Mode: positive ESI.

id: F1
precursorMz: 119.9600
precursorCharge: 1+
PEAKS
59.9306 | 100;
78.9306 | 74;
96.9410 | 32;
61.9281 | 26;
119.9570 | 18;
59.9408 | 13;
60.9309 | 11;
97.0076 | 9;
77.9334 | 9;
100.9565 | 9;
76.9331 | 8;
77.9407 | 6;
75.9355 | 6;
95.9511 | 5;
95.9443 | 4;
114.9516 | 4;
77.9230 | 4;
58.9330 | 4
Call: Reads as inorganic or metal-containing ion. Estimated probability 0.80. Eluted at 0.2 min.

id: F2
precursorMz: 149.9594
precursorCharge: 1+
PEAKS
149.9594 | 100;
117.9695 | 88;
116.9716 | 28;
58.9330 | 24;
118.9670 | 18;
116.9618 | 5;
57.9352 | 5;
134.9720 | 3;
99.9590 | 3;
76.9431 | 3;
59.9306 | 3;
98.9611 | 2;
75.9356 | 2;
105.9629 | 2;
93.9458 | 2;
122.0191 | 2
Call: Reads as inorganic or metal-containing ion. Estimated probability 0.80. Eluted at 0.2 min.

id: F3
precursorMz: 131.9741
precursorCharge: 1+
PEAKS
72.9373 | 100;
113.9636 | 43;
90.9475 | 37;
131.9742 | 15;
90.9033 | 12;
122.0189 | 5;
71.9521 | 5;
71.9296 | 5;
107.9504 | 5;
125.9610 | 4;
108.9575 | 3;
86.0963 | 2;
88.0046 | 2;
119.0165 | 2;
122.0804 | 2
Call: Reads as inorganic or metal-containing ion. Estimated probability 0.80. Eluted at 2.9 min.

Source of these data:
Acquired on: Q Exactive
Run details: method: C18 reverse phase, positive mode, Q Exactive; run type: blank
Project: ONR Primary - Stool
Tags: sleep, GNPS, ONR, Stool, Metabolomics
MassIVE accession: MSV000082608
